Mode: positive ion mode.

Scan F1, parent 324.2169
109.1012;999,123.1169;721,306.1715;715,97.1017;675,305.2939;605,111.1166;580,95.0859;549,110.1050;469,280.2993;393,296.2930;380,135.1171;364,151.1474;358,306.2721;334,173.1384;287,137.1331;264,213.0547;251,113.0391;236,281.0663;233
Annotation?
Best ion formula, uncertain: C18H30NO4+. Elutes at 26.3 min.
Peak formulas, by exact mass: 151.1474: C11H19+; 137.1331: C10H17+; 135.1171: C10H15+; 123.1169: C9H15+; 113.0391: C9H5+; 111.1166: C8H15+; 109.1012: C8H13+; 97.1017: C7H13+; 95.0859: C7H11+

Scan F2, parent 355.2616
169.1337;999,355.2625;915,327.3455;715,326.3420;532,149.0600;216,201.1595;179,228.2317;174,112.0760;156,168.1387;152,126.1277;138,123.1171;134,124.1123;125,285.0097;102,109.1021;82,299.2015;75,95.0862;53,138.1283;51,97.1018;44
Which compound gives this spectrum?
Best ion formula, uncertain: C22H36NaO2+. This ion alone may not settle the call. Elutes at 26.5 min.

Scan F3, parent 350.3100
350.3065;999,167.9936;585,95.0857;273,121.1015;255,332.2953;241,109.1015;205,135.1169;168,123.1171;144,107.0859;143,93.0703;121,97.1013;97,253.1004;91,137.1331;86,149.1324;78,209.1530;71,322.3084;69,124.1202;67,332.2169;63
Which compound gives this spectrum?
By mass alone: 149.1324 C11H17+, 137.1331 C10H17+, 135.1169 C10H15+, 123.1171 C9H15+, 121.1015 C9H13+, 109.1015 C8H13+, 107.0859 C8H11+, 97.1013 C7H13+, 95.0857 C7H11+, 93.0703 C7H9+. No confident formula. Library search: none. Elutes at 26.5 min.

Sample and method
Species: Mus musculus; MERS coronavirus
Mass spectrometer: LTQ Orbitrap Velos
Time: day 7
Treatment: icMERS-CoV MA1 infection, 5x10^6 pfu
Strain: C57BL/6J-hDPP4
Material: lung
Dose: 5x10^6 pfu
Method: lipidomics LC-MS/MS positive mode, LTQ Orbitrap Velos, HSS T3
Dataset: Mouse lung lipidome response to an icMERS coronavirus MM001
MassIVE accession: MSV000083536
